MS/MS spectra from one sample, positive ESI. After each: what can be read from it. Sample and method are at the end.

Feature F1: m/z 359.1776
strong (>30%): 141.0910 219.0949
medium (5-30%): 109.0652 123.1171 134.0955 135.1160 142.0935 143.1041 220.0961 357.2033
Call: Tentative composition C20H27N2O2S+. It comes off at 4.7 min.
Peaks:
- 109.0652: C7H9O+
- 123.1171: C9H15+
- 134.0955: C9H12N+
- 135.1160: C10H15+
- 141.0910: C8H13O2+
- 219.0949: C12H15N2S+
Candidates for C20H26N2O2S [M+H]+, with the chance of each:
- COC(=CC(=O)N(C)C(Cc1ccccc1)c1nccs1)CC(C)C 0.45
- other 0.55

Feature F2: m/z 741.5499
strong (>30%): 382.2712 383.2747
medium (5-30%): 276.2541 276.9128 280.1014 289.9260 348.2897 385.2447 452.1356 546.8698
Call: Ion C46H74N2NaO4+, likely [2M+Na]+ of C23H37NO2; structure open. Another ion of the same compound would help confirm this. It comes off at 6.9 min.
Peaks:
- 276.2541: C15H34NO3+

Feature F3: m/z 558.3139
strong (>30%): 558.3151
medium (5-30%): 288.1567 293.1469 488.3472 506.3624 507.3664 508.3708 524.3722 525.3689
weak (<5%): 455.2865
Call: Ion C28H45N3NaO7+, likely [M+Na]+ of C28H45N3O7; structure open. Another ion of the same compound would help confirm this. It comes off at 5.7 min.

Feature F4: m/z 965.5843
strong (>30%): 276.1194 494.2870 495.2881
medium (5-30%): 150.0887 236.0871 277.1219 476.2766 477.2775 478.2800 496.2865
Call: Tentative composition C56H82N2NaO10+. It comes off at 6.6 min.
Peaks:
- 150.0887: C7H13NNaO+
- 236.0871: C10H15NNaO4+
- 276.1194: C13H19NNaO4+

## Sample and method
Sample origin: Cyanobacteria
Mass spectrometer: maXis
Preparation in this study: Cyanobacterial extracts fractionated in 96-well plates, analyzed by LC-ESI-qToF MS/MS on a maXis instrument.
Method: LC-ESI-qToF MS/MS, maXis
Dataset: Cyanobacteria
